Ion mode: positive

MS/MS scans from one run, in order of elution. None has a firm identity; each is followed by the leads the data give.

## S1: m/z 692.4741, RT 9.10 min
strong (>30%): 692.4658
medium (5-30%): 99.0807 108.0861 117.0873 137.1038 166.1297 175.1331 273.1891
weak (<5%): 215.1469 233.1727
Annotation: Fragments with one fitting formula: 99.0807 C6H11O+.

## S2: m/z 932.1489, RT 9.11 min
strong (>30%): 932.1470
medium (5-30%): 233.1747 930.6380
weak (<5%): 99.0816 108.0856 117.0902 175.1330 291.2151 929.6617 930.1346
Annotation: Not annotated.

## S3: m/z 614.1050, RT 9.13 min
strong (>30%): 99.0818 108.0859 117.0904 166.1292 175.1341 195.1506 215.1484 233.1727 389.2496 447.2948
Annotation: Not annotated.

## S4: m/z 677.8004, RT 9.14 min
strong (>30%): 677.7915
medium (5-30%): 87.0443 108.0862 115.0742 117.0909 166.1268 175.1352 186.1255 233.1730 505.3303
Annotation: Fragments with one fitting formula: 117.0909 C6H13O2+, 87.0443 C4H7O2+.

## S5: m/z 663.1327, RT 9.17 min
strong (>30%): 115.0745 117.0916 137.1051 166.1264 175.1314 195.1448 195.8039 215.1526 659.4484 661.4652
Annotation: Fragments with one fitting formula: 117.0916 C6H13O2+.

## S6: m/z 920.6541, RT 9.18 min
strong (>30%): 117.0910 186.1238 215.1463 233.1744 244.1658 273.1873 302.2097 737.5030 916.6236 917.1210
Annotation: Fragments with one fitting formula: 117.0910 C6H13O2+.

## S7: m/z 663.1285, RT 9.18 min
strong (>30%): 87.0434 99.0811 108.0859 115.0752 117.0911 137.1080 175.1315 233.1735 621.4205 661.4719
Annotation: Fragments with one fitting formula: 137.1080 C8H13N2+, 117.0911 C6H13O2+, 115.0752 C6H11O2+, 99.0811 C6H11O+, 87.0434 C4H7O2+.

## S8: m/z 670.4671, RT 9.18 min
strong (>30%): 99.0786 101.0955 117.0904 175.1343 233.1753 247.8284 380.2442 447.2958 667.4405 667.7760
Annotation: No annotation.

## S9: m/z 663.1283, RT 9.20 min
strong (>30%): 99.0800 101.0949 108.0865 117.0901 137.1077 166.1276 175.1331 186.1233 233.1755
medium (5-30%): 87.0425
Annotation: Fragments with one fitting formula: 137.1077 C8H13N2+.

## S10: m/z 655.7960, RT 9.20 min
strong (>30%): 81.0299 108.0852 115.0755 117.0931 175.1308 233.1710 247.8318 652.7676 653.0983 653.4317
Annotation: Fragments with one fitting formula: 115.0755 C6H11O2+.

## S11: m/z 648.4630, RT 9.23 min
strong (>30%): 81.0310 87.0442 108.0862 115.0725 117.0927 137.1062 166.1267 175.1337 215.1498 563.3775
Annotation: Fragments with one fitting formula: 87.0442 C4H7O2+.

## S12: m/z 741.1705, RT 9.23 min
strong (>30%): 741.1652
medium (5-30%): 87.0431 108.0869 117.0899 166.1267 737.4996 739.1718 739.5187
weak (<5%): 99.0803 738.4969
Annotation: Fragments with one fitting formula: 99.0803 C6H11O+.

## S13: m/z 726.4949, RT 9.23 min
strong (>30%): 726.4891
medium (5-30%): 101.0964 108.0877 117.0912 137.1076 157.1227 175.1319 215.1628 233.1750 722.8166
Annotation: Fragments with one fitting formula: 157.1227 C9H17O2+, 137.1076 C8H13N2+, 117.0912 C6H13O2+, 101.0964 C6H13O+.

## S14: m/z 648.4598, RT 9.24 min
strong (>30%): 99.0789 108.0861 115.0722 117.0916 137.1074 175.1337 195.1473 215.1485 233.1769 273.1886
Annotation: Fragments with one fitting formula: 137.1074 C8H13N2+, 117.0916 C6H13O2+.

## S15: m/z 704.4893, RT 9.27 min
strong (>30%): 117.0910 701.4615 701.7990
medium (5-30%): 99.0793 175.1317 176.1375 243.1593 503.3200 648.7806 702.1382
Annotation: Fragments with one fitting formula: 117.0910 C6H13O2+.

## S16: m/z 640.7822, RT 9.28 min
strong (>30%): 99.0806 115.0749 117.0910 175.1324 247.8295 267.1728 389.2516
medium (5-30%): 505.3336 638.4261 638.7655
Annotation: Fragments with one fitting formula: 117.0910 C6H13O2+, 99.0806 C6H11O+.

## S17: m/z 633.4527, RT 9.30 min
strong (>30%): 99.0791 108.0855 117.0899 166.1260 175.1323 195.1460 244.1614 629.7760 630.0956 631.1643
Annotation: No confident match or formula.

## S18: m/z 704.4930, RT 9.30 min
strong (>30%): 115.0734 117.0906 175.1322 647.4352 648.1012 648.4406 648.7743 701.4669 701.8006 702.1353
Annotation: Not annotated.

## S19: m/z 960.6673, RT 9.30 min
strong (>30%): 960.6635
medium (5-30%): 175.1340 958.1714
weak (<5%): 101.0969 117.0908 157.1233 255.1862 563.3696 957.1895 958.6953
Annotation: Fragments with one fitting formula: 117.0908 C6H13O2+.

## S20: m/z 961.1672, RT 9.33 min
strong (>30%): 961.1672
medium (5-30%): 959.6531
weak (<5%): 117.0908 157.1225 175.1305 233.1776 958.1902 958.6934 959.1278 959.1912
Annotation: Fragments with one fitting formula: 157.1225 C9H17O2+.

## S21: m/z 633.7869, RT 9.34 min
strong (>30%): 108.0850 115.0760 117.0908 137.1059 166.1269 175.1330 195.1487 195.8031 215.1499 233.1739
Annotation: Fragments with one fitting formula: 117.0908 C6H13O2+, 115.0760 C6H11O2+.

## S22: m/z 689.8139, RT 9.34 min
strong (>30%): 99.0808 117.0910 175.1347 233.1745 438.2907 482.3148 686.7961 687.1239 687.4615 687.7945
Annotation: Fragments with one fitting formula: 117.0910 C6H13O2+, 99.0808 C6H11O+.

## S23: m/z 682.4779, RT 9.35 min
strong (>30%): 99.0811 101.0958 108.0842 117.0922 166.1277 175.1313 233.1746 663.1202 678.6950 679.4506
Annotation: Fragments with one fitting formula: 99.0811 C6H11O+.

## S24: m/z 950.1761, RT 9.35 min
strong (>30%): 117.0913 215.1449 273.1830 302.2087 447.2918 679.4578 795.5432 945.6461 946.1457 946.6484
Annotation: Fragments with one fitting formula: 117.0913 C6H13O2+.

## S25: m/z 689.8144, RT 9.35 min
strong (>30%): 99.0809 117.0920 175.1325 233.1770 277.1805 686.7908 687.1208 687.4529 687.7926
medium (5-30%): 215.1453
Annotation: Fragments with one fitting formula: 99.0809 C6H11O+.

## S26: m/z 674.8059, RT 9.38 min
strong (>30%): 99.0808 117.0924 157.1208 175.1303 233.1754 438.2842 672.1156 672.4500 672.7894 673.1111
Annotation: Fragments with one fitting formula: 99.0808 C6H11O+.

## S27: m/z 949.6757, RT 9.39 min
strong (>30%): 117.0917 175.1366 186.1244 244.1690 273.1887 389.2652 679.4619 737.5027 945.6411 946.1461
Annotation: Fragments with one fitting formula: 117.0917 C6H13O2+.

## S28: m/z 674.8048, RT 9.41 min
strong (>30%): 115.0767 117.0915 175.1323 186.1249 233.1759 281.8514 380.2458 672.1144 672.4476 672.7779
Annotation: Fragments with one fitting formula: 117.0915 C6H13O2+.

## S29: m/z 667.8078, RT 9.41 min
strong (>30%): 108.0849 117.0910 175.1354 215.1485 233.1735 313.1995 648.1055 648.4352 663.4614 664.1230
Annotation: Fragments with one fitting formula: 117.0910 C6H13O2+.

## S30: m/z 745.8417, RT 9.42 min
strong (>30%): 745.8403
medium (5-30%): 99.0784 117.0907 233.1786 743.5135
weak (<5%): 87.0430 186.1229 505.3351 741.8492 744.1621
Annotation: No annotation.

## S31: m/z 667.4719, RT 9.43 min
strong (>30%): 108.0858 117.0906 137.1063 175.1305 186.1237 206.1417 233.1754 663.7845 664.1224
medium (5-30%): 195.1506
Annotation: No confident match or formula.

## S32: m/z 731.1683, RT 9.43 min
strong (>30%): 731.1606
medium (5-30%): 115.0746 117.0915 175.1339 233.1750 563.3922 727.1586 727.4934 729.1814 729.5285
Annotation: Fragments with one fitting formula: 117.0915 C6H13O2+.

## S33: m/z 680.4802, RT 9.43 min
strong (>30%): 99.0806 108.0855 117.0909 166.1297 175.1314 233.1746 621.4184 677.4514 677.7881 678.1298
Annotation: Fragments with one fitting formula: 117.0909 C6H13O2+, 99.0806 C6H11O+.

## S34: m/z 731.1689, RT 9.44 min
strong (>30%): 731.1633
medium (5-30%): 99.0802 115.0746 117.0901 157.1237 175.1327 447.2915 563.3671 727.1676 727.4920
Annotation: Fragments with one fitting formula: 99.0802 C6H11O+.
